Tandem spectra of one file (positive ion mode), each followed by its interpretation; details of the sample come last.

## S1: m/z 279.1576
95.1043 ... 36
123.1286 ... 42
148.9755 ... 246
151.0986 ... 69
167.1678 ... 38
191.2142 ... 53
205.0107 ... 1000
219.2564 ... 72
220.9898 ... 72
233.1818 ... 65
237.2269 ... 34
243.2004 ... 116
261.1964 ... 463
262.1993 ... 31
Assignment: Ion formula C16H23O4+; adduct and structure open. A better scan would help confirm this. Some main peaks are unassigned, so the spectrum may be mixed. Retention 7.0 min.

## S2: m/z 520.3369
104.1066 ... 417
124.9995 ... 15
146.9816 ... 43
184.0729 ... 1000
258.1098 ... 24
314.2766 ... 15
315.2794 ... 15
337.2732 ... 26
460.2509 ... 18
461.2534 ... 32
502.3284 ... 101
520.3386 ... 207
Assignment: Likely formula C26H50NO7P ([M+H]+, ion C26H51NO7P+). Retention 7.1 min.
Peaks: 104.1066 C5H14NO+ | 184.0729 C5H15NO4P+ | 502.3284 C26H49NO6P+ (loss of H2O) | 520.3386 C26H51NO7P+ precursor

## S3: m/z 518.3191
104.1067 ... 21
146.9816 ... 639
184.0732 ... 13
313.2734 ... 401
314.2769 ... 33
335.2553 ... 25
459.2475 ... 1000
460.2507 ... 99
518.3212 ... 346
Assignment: Tentatively the lipid LPC 16:0 (C24H50NO7P, [M+Na]+). Retention 7.1 min.
Peaks: 146.9816 C2H5NaO4P+ | 313.2734 C19H37O3+ | 459.2475 C21H41NaO7P+ (loss of C3H9N) | 518.3212 C24H50NNaO7P+ precursor

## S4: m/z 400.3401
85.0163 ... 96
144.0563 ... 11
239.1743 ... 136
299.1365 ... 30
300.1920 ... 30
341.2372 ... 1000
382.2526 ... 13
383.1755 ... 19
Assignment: Ion formula C23H46NO4+; adduct and structure open. A better scan would help confirm this. Some main peaks are unassigned, so the spectrum may be mixed. Retention 7.1 min.

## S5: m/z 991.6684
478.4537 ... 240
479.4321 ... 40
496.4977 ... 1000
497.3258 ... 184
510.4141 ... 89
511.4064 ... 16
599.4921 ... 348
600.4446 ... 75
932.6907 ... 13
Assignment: Ion formula C48H101N2O14P2+; adduct and structure open. A better scan would help confirm this. Retention 7.3 min.
Peaks: 479.4321 C26H60N2O3P+ | 510.4141 C30H56NO5+ | 599.4921 C32H73O5P2+ | 600.4446 C33H62NO8+

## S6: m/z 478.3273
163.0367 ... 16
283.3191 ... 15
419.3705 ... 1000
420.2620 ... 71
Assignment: Ion formula probably C24H49NO6P+. Retention 7.4 min.

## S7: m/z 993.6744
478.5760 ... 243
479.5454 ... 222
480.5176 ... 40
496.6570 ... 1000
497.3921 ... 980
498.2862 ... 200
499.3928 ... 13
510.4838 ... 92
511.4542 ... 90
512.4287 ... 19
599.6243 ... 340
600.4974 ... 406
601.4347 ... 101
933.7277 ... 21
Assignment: Ion formula C48H101N2O14P2+; adduct and structure open. The selected precursor is its M+2 isotope peak. Retention 7.4 min.

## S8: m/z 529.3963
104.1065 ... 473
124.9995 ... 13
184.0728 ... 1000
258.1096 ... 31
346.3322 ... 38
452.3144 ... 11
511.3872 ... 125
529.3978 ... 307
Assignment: Ranked ion formulas (unconfirmed): C25H58N2O7P+ 0.27. Precursor loses H2O to 511.3872. Fragments with one fitting formula: 104.1065 C5H14NO+. Retention 7.6 min.

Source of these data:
Acquired on: LTQ Velos ETD
Study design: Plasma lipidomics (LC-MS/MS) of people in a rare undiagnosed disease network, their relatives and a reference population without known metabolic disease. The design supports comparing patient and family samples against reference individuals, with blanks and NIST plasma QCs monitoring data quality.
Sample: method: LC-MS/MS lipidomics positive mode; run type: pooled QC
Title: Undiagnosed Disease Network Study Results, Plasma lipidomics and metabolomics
